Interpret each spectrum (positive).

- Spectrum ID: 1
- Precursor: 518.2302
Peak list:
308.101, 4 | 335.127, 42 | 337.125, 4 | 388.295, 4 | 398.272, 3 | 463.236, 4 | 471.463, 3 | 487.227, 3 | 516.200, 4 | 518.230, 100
Best ion formula, uncertain: C32H33NNaO4+. This ion alone may not settle the call. Observed at 9.5 min.
Fragment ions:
  337.125 = C24H17O2+
  518.230 = precursor

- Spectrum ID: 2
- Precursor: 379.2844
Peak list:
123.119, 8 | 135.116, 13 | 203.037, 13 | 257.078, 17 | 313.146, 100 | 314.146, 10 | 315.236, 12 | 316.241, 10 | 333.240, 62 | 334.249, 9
Best ion formula, uncertain: C23H39O4+. This scan alone may not settle the call. Some main peaks are unassigned, so the spectrum may be mixed. Observed at 9.5 min.

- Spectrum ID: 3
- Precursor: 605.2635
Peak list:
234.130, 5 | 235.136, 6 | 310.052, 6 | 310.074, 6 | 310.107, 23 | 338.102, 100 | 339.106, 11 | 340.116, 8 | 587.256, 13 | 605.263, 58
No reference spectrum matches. Candidate ion formulas, none certain: C37H37N2O6+ 0.19. Mass differences fit H2O to 587.256. Observed at 9.6 min.

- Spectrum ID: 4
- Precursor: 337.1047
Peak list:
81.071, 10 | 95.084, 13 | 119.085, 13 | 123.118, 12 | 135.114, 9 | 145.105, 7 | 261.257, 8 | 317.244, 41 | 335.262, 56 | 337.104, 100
Best ion formula, uncertain: C18H18NaO5+. This spectrum alone may not be enough to confirm it. Observed at 9.7 min.

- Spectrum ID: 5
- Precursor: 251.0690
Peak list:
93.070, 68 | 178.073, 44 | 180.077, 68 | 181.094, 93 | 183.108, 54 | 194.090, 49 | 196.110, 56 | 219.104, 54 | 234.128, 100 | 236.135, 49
The ion is C14H12NaO3+. This ion alone may not settle the call. Observed at 9.7 min.

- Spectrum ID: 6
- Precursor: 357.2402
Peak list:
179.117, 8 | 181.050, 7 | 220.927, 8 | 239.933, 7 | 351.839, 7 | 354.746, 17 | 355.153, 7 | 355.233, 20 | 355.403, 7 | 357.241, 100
The ion is C21H34NaO3+. This ion alone may not settle the call. Observed at 9.7 min.

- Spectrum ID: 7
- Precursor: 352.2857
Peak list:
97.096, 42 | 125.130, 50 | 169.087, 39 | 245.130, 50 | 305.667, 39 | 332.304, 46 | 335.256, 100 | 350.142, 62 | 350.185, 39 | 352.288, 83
Best ion formula, uncertain: C21H38NO3+. Some main peaks are unassigned, so the spectrum may be mixed. Observed at 9.7 min.

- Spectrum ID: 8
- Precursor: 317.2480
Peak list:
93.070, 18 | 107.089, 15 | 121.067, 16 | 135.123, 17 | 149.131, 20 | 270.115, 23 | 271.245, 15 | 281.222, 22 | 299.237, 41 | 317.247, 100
The ion is C21H33O2+. Observed at 9.7 min.

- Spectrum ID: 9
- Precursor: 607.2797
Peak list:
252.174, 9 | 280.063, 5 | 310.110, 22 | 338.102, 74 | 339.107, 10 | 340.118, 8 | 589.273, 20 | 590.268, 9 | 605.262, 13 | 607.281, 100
Best ion formula, uncertain: C37H39N2O6+. Observed at 9.8 min.
Fragment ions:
  252.174 = C18H22N+
  280.063 = C16H10NO4+
  310.110 = C18H16NO4+
  338.102 = C19H16NO5+
  340.118 = C19H18NO5+
  589.273 = C37H37N2O5+
  607.281 = precursor

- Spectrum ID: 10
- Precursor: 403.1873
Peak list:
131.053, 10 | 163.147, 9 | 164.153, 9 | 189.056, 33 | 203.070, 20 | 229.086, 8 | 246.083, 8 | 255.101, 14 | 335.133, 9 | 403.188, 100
Best ion formula, uncertain: C24H28NaO4+. This ion alone may not settle the call. Observed at 9.8 min.

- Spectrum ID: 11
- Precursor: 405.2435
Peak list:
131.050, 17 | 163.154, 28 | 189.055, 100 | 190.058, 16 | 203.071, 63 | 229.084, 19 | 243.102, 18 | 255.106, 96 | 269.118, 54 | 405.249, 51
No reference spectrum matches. No formula scored well. By mass alone: 163.154 C6H19N4O+. Observed at 10.0 min.

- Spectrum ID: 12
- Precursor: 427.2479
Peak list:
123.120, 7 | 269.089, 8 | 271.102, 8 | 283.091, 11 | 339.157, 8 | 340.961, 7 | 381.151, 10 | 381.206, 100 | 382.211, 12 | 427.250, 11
Best ion formula, uncertain: C26H35O5+. Observed at 10.3 min.
Fragment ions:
  339.157 = C21H23O4+
  381.206 = C24H29O4+
  427.250 = precursor

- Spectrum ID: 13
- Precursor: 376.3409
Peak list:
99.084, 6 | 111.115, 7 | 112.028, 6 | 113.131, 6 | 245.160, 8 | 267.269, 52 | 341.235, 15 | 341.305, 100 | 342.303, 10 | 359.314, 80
Tentatively the lipid MG 18:0 (C21H42O4, [M+NH4]+). This scan alone may not settle the call. Observed at 10.4 min.
Fragment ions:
  267.269 = C18H35O+
  341.305 = C21H41O3+
  342.303 = C20H40NO3+
  359.314 = C21H43O4+

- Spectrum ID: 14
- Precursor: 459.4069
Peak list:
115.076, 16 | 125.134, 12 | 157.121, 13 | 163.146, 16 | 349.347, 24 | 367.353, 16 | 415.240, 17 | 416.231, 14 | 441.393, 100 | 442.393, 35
Best ion formula, uncertain: C27H55O5+. This scan alone may not settle the call. Observed at 10.4 min.
Fragment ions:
  115.076 = C6H11O2+
  125.134 = C9H17+
  349.347 = C24H45O+
  441.393 = C27H53O4+

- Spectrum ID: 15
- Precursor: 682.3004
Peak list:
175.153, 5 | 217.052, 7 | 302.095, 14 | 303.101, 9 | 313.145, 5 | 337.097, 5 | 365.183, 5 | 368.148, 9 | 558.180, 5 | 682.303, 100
Likely formula C40H43NO9 ([M+H]+, ion C40H44NO9+). Likely class: Quinolines and derivatives. This scan alone may not settle the call. Observed at 10.7 min.
Ranked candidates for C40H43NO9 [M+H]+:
  C=CC(C)(C)c1cc2c(O)c3c(c(C(C)(C)C=C)c2oc1=O)OC(C)(C)CC3c1c(OC)cc(O)c2c(=O)c3ccc(OC)c(OC)c3[nH]c12 0.30
  something else 0.70
Fragment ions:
  303.101 = C20H15O3+
  313.145 = C19H21O4+
  365.183 = C16H29O9+
  368.148 = C21H22NO5+
  558.180 = C31H28NO9+
  682.303 = precursor

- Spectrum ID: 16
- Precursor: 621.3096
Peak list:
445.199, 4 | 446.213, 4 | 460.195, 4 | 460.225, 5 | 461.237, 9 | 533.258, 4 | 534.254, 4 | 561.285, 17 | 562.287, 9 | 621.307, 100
Best ion formula, uncertain: C37H41N4O5+. This scan alone may not settle the call. Observed at 11.3 min.
Fragment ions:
  446.213 = C31H28NO2+
  461.237 = C30H29N4O+
  533.258 = C33H33N4O3+
  561.285 = C35H37N4O3+
  621.307 = precursor

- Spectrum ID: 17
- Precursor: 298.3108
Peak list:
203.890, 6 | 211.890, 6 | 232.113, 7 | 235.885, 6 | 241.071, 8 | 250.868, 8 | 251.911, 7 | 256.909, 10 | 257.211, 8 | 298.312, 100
Best ion formula, uncertain: C19H40NO+. Observed at 11.7 min.

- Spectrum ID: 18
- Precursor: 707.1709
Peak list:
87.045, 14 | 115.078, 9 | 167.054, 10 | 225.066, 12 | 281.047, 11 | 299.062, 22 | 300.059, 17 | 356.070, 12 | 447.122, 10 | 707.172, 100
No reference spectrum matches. No formula scored well. By mass alone: 87.045 C4H7O2+. Observed at 12.0 min.

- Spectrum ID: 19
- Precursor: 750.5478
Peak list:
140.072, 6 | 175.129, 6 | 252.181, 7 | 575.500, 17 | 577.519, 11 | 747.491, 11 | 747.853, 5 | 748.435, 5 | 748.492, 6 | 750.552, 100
The ion is C41H77NNaO9+. This ion alone may not settle the call. Observed at 12.0 min.

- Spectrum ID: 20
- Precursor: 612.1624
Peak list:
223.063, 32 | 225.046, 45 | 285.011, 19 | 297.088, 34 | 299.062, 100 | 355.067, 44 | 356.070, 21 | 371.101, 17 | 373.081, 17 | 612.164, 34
Likely siloxane background ion. Observed at 12.3 min.

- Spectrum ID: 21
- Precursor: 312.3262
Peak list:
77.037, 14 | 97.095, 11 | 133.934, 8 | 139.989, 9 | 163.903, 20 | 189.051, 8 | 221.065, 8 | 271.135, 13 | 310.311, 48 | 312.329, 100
Best ion formula, uncertain: C20H42NO+. Observed at 12.4 min.

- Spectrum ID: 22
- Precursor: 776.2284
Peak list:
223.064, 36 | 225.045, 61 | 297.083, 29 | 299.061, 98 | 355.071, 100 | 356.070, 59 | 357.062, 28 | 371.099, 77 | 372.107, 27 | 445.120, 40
Likely siloxane background ion. This scan alone may not settle the call. Observed at 12.6 min.

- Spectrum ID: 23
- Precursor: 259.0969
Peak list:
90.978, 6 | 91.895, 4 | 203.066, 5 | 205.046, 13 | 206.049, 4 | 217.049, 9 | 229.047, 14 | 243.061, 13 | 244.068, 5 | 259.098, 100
Best ion formula, uncertain: C15H15O4+. Observed at 12.9 min.

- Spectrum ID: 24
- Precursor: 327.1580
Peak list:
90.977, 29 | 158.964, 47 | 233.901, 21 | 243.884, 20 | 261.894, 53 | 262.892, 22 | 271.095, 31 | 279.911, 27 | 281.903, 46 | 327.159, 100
Best ion formula, uncertain: C20H23O4+. This scan alone may not settle the call. Some main peaks are unassigned, so the spectrum may be mixed. Observed at 12.9 min.

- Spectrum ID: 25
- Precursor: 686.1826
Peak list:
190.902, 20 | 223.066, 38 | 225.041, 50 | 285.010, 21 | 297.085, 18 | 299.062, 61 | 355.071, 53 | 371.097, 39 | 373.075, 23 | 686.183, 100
Likely siloxane background ion. Observed at 12.9 min.

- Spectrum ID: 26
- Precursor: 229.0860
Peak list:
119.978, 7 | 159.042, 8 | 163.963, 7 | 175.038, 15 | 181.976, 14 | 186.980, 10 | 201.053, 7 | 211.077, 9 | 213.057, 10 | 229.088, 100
The ion is C14H13O3+. Observed at 13.2 min.

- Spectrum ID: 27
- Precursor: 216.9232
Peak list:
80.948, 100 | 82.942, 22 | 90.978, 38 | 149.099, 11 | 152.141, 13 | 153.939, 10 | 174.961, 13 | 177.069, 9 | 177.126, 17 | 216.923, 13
Reads as salt cluster ion (C2O2ClF3Na3+). Observed at 14.0 min.

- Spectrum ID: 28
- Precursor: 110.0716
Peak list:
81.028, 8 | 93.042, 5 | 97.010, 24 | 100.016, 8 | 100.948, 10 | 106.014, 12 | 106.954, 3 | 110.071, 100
Likely formula C5H7N3 ([M+H]+, ion C5H8N3+). Observed at 14.0 min.

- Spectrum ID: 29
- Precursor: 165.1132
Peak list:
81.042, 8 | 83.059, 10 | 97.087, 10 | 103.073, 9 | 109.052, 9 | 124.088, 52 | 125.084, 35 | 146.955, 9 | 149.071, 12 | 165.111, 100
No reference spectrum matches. Candidate ion formulas, none certain: C8H13N4+ 0.75. If C8H13N4+: assigned ions: 125.084 C5H9N4+, 124.088 C6H10N3+, 109.052 C4H5N4+, 83.059 C4H7N2+. Observed at 14.0 min.

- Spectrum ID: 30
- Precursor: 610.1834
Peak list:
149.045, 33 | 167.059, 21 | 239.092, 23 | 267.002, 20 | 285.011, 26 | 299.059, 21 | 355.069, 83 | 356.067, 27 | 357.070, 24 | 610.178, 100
Likely siloxane background ion. This scan alone may not settle the call. Observed at 14.1 min.

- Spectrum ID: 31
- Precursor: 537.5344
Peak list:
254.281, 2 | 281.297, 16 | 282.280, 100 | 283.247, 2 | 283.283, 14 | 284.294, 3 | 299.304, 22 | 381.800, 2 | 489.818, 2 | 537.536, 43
[M+H]+ of C34H68N2O2; a weak lead is N-[2-(hexadecanoylamino)ethyl]hexadecanamide, CCCCCCCCCCCCCCCC(=O)NCCNC(=O)CCCCCCCCCCCCCCC or something close to it. Likely class: Fatty Acyls. Observed at 14.2 min.
Ranked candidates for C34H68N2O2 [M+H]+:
  N-[2-(hexadecanoylamino)ethyl]hexadecanamide, CCCCCCCCCCCCCCCC(=O)NCCNC(=O)CCCCCCCCCCCCCCC 0.67
  something else 0.33
Fragment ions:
  281.297 = C18H37N2+
  282.280 = C18H36NO+
  299.304 = C18H39N2O+
  537.536 = precursor

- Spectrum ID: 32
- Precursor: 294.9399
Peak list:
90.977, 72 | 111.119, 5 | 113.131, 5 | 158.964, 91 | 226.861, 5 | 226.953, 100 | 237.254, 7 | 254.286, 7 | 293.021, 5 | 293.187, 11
Reads as salt cluster ion (C4O4F6Na3+). Observed at 14.5 min.

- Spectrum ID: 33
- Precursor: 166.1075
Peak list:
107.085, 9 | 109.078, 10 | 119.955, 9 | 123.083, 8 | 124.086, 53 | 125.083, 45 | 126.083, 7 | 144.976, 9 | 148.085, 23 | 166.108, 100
Best ion formula, uncertain: C7H12N5+. This scan alone may not settle the call. Observed at 14.6 min.
Fragment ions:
  109.078 = C6H9N2+
  124.086 = C6H10N3+
  125.083 = C5H9N4+
  166.108 = precursor

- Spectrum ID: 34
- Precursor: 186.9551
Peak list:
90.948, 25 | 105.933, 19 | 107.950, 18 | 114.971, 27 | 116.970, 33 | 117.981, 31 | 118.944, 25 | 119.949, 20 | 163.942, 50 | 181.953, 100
Likely inorganic or metal-containing ion. Observed at 15.0 min.

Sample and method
Organism or sample type: Citrus sinensis
MS platform: maXis 4G
Preparation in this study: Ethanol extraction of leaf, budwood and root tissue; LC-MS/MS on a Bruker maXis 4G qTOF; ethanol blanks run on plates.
Disease rating: 2.5
Material: Roots
Setting: orchard grove
Genotype: rootstock Swingle
Strain: Valencia scion
Extract: ethanol
Study: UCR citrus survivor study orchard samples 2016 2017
